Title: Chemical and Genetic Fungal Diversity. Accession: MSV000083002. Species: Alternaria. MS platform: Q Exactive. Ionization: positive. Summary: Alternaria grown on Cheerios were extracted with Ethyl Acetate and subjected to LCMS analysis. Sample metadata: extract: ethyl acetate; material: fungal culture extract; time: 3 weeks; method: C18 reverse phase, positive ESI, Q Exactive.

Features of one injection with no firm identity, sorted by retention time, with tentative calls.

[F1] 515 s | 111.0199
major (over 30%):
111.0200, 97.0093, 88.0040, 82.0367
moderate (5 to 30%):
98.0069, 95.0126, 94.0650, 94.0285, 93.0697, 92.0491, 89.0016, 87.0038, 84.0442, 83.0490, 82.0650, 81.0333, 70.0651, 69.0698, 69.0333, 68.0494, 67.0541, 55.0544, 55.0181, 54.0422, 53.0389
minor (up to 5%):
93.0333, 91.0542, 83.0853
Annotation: Fragments with one fitting formula: 55.0181 C3H3O+. Formula: undetermined. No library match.

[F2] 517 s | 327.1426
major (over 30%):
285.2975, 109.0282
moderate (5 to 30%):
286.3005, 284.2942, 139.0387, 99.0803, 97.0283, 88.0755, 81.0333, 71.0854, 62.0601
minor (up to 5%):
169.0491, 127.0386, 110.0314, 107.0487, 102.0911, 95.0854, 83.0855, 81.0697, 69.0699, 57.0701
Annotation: Composition C16H23O7+; not identified further. A better scan would help confirm this. Some main peaks are unassigned, so the spectrum may be mixed.

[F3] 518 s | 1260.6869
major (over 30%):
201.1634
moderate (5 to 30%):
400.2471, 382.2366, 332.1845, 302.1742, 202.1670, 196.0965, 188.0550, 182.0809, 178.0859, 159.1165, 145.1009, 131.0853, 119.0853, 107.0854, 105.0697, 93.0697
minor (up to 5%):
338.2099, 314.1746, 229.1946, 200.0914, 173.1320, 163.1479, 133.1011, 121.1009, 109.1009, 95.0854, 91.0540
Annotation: Fragments with one fitting formula: 159.1165 C12H15+, 145.1009 C11H13+, 131.0853 C10H11+, 119.0853 C9H11+, 107.0854 C8H11+, 105.0697 C8H9+, 93.0697 C7H9+. Formula: undetermined. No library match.

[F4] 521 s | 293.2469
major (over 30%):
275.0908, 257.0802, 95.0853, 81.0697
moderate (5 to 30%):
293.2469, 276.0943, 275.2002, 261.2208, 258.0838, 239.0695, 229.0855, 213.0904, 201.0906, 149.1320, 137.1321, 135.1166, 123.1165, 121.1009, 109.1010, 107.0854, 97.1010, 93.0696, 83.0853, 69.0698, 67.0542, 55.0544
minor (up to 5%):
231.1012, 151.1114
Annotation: Composition C19H33O2+; not identified further.
Peaks:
m/z 293.2469 C19H33O2+ precursor
m/z 261.2208 C18H29O+ (CH4O lost)
m/z 151.1114 C10H15O+
m/z 149.1320 C11H17+
m/z 137.1321 C10H17+
m/z 135.1166 C10H15+
m/z 123.1165 C9H15+
m/z 121.1009 C9H13+
m/z 109.1010 C8H13+
m/z 107.0854 C8H11+
m/z 97.1010 C7H13+
m/z 95.0853 C7H11+
m/z 93.0696 C7H9+
m/z 83.0853 C6H11+
m/z 81.0697 C6H9+
m/z 69.0698 C5H9+
m/z 67.0542 C5H7+
m/z 55.0544 C4H7+

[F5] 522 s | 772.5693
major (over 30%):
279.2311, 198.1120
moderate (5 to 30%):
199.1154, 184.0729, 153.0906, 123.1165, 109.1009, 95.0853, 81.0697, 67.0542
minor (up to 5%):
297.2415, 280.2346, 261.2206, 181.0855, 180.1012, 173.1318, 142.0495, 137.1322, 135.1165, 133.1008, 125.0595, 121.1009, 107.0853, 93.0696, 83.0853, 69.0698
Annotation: Fragments with one fitting formula: 123.1165 C9H15+, 109.1009 C8H13+, 95.0853 C7H11+, 81.0697 C6H9+, 67.0542 C5H7+. Formula: undetermined. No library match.

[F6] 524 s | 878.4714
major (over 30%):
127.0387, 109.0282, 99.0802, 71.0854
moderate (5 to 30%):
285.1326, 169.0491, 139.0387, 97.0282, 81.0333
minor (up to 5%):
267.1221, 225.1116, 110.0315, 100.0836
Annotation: C42H72NO18+; most likely C42H68O18 as [M+NH4]+. No structure assigned.
Peaks:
m/z 285.1326 C14H21O6+
m/z 169.0491 C8H9O4+
m/z 139.0387 C7H7O3+
m/z 127.0387 C6H7O3+
m/z 109.0282 C6H5O2+
m/z 99.0802 C6H11O+
m/z 97.0282 C5H5O2+
m/z 81.0333 C5H5O+
m/z 71.0854 C5H11+

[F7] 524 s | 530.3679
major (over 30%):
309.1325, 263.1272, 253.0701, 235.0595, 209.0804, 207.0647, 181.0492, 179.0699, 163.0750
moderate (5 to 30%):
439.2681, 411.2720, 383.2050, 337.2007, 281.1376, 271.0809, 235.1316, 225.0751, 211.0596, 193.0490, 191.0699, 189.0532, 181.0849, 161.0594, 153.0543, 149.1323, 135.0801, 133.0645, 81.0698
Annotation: C28H52NO8+; most likely C28H48O8 as [M+NH4]+. No structure assigned.
Peaks:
m/z 411.2720 C23H39O6+
m/z 281.1376 C15H21O5+
m/z 271.0809 C12H15O7+
m/z 263.1272 C15H19O4+
m/z 253.0701 C12H13O6+
m/z 235.1316 C14H19O3+
m/z 235.0595 C12H11O5+
m/z 225.0751 C11H13O5+
m/z 211.0596 C10H11O5+
m/z 209.0804 C11H13O4+
m/z 207.0647 C11H11O4+
m/z 193.0490 C10H9O4+
m/z 191.0699 C11H11O3+
m/z 181.0849 C10H13O3+
m/z 181.0492 C9H9O4+
m/z 179.0699 C10H11O3+
m/z 163.0750 C10H11O2+
m/z 161.0594 C10H9O2+
m/z 153.0543 C8H9O3+
m/z 149.1323 C11H17+
m/z 135.0801 C9H11O+
m/z 133.0645 C9H9O+
m/z 81.0698 C6H9+

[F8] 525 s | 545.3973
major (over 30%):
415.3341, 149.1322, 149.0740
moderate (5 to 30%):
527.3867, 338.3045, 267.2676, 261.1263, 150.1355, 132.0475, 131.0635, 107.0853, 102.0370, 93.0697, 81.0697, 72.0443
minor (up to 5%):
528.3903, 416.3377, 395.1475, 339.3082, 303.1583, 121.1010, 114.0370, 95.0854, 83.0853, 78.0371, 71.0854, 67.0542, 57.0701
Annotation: C29H57N2O5S+; most likely C29H56N2O5S as [M+H]+. No structure assigned. Class: Fatty Acyls. A better scan would help confirm this.
Possible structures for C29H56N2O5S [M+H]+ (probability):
17% CCCCCCCCCCCCCCCCCC(=O)SCCNC(=O)CCNC(=O)C(O)C(C)(C)CO (in silico)
83% other
Peaks:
m/z 527.3867 C29H55N2O4S+ (H2O lost)
m/z 415.3341 C23H47N2O2S+
m/z 338.3045 C21H40NO2+
m/z 267.2676 C18H35O+
m/z 149.1322 C11H17+
m/z 149.0740 C5H13N2OS+
m/z 132.0475 C5H10NOS+
m/z 131.0635 C5H11N2S+
m/z 114.0370 C5H8NS+
m/z 107.0853 C8H11+
m/z 102.0370 C4H8NS+
m/z 95.0854 C7H11+
m/z 93.0697 C7H9+
m/z 83.0853 C6H11+
m/z 81.0697 C6H9+
m/z 78.0371 C2H8NS+
m/z 72.0443 C3H6NO+
m/z 71.0854 C5H11+
m/z 67.0542 C5H7+

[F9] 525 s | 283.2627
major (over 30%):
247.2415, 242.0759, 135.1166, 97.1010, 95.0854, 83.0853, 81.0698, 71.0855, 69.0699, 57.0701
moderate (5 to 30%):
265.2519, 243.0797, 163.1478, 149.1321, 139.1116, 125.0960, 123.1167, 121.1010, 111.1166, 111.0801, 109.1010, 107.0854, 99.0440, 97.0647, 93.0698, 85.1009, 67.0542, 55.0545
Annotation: Composition C18H35O2+; not identified further. Class: Fatty Acyls.
Peaks:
m/z 265.2519 C18H33O+ (H2O lost)
m/z 247.2415 C18H31+ (2 H2O lost)
m/z 149.1321 C11H17+
m/z 139.1116 C9H15O+
m/z 135.1166 C10H15+
m/z 125.0960 C8H13O+
m/z 123.1167 C9H15+
m/z 121.1010 C9H13+
m/z 111.1166 C8H15+
m/z 111.0801 C7H11O+
m/z 109.1010 C8H13+
m/z 107.0854 C8H11+
m/z 99.0440 C5H7O2+
m/z 97.1010 C7H13+
m/z 97.0647 C6H9O+
m/z 95.0854 C7H11+
m/z 93.0698 C7H9+
m/z 85.1009 C6H13+
m/z 83.0853 C6H11+
m/z 81.0698 C6H9+
m/z 71.0855 C5H11+
m/z 69.0699 C5H9+
m/z 67.0542 C5H7+
m/z 57.0701 C4H9+
m/z 55.0545 C4H7+

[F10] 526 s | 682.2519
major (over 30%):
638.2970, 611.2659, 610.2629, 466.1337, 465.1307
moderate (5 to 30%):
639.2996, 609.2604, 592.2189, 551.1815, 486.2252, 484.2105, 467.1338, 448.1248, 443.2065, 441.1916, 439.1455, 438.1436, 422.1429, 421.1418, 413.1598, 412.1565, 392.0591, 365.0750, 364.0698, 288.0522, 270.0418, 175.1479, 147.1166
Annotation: Fragments with one fitting formula: 147.1166 C11H15+. Formula: undetermined. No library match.

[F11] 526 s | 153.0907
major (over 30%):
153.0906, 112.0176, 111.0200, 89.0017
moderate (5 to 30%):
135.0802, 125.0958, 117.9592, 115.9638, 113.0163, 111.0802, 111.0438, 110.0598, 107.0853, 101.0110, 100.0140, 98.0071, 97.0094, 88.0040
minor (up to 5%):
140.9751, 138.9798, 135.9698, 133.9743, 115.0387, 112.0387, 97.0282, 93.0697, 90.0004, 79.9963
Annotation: Composition C9H13O2+; not identified further. A better scan would help confirm this. Some main peaks are unassigned, so the spectrum may be mixed.

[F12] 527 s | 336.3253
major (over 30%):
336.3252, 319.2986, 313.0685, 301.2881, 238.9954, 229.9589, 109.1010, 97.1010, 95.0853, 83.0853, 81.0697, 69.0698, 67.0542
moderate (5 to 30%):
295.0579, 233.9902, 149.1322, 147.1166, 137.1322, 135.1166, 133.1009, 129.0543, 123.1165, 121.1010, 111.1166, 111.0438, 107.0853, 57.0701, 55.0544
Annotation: Best ion formula, uncertain: C22H42NO+.
Peaks:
m/z 336.3252 C22H42NO+ precursor
m/z 319.2986 C22H39O+ (NH3 lost)
m/z 301.2881 C22H37+ (H2O + NH3 lost)
m/z 149.1322 C11H17+
m/z 147.1166 C11H15+
m/z 137.1322 C10H17+
m/z 135.1166 C10H15+
m/z 133.1009 C10H13+
m/z 123.1165 C9H15+
m/z 121.1010 C9H13+
m/z 111.1166 C8H15+
m/z 109.1010 C8H13+
m/z 107.0853 C8H11+
m/z 97.1010 C7H13+
m/z 95.0853 C7H11+
m/z 83.0853 C6H11+
m/z 81.0697 C6H9+
m/z 69.0698 C5H9+
m/z 67.0542 C5H7+
m/z 57.0701 C4H9+
m/z 55.0544 C4H7+

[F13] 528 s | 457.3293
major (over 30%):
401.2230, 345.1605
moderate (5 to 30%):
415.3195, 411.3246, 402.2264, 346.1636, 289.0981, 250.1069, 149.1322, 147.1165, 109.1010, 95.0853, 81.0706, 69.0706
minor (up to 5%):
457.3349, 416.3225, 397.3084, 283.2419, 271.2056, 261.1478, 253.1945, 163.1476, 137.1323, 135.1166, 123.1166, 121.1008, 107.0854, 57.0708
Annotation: Best ion formula, uncertain: C29H45O4+. Some main peaks are unassigned, so the spectrum may be mixed.

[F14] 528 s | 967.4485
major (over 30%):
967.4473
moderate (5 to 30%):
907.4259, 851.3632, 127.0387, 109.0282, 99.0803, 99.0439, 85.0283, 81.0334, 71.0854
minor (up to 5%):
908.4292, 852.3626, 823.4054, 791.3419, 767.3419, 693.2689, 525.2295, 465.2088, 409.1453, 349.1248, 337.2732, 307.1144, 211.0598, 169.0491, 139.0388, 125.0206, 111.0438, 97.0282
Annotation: Best ion formula, uncertain: C46H72NaO20+.
Peaks:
m/z 967.4473 C46H72NaO20+ precursor
m/z 907.4259 C44H68NaO18+ (C2H4O2 lost)
m/z 851.3632 C40H60NaO18+
m/z 823.4054 C40H64NaO16+
m/z 791.3419 C38H56NaO16+
m/z 767.3419 C36H56NaO16+
m/z 693.2689 C32H46NaO15+
m/z 465.2088 C22H34NaO9+
m/z 409.1453 C18H26NaO9+
m/z 349.1248 C16H22NaO7+
m/z 337.2732 C21H37O3+
m/z 307.1144 C14H20NaO6+
m/z 211.0598 C10H11O5+
m/z 169.0491 C8H9O4+
m/z 139.0388 C7H7O3+
m/z 127.0387 C6H7O3+
m/z 125.0206 C4H6NaO3+
m/z 111.0438 C6H7O2+
m/z 109.0282 C6H5O2+
m/z 99.0803 C6H11O+
m/z 99.0439 C5H7O2+
m/z 97.0282 C5H5O2+
m/z 85.0283 C4H5O2+
m/z 81.0334 C5H5O+
m/z 71.0854 C5H11+

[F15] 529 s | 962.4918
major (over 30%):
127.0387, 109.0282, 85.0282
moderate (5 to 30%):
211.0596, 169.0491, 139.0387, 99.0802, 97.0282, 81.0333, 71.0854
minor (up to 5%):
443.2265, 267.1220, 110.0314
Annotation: Best ion formula, uncertain: C46H76NO20+.
Peaks:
m/z 211.0596 C10H11O5+
m/z 169.0491 C8H9O4+
m/z 139.0387 C7H7O3+
m/z 127.0387 C6H7O3+
m/z 109.0282 C6H5O2+
m/z 99.0802 C6H11O+
m/z 97.0282 C5H5O2+
m/z 85.0282 C4H5O2+
m/z 81.0333 C5H5O+
m/z 71.0854 C5H11+

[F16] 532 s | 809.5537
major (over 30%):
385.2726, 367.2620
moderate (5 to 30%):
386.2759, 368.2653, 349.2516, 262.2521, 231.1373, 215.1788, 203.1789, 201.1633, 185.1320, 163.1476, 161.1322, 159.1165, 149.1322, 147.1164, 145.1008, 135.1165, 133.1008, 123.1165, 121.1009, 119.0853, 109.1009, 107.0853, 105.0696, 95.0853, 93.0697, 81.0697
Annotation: Fragments with one fitting formula: 163.1476 C12H19+, 161.1322 C12H17+, 159.1165 C12H15+, 149.1322 C11H17+, 147.1164 C11H15+, 145.1008 C11H13+, 135.1165 C10H15+, 133.1008 C10H13+, 123.1165 C9H15+, 121.1009 C9H13+, 119.0853 C9H11+, 109.1009 C8H13+, 107.0853 C8H11+, 105.0696 C8H9+, 95.0853 C7H11+, 93.0697 C7H9+, 81.0697 C6H9+. Formula: undetermined. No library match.

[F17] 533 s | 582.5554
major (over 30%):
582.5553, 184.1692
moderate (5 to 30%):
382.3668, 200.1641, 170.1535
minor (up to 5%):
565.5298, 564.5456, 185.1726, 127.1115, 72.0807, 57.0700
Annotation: Best ion formula, uncertain: C35H72N3O3+. A better scan would help confirm this.
Peaks:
m/z 582.5553 C35H72N3O3+ precursor
m/z 382.3668 C24H48NO2+
m/z 200.1641 C11H22NO2+
m/z 184.1692 C11H22NO+
m/z 170.1535 C10H20NO+
m/z 127.1115 C8H15O+

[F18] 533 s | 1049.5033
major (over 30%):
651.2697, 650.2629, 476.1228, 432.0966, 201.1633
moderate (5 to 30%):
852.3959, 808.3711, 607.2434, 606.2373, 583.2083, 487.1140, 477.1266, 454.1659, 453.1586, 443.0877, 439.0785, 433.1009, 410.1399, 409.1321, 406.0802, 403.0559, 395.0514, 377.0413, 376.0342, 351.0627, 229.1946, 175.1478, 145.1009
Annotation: Fragments with one fitting formula: 145.1009 C11H13+. Formula: undetermined. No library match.

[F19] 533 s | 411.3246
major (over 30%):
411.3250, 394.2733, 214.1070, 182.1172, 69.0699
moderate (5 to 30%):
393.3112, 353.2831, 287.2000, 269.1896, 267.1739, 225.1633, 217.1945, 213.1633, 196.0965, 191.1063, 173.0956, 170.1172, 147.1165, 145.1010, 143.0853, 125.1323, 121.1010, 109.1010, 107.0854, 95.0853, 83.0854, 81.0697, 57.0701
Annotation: Composition C28H43O2+; not identified further. A better scan would help confirm this.
Peaks:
m/z 411.3250 C28H43O2+ precursor
m/z 353.2831 C25H37O+ (C3H6O lost)
m/z 287.2000 C19H27O2+
m/z 269.1896 C19H25O+
m/z 267.1739 C19H23O+
m/z 225.1633 C17H21+
m/z 217.1945 C16H25+
m/z 213.1633 C16H21+
m/z 191.1063 C12H15O2+
m/z 173.0956 C12H13O+
m/z 147.1165 C11H15+
m/z 145.1010 C11H13+
m/z 143.0853 C11H11+
m/z 125.1323 C9H17+
m/z 121.1010 C9H13+
m/z 109.1010 C8H13+
m/z 107.0854 C8H11+
m/z 95.0853 C7H11+
m/z 83.0854 C6H11+
m/z 81.0697 C6H9+
m/z 69.0699 C5H9+
m/z 57.0701 C4H9+
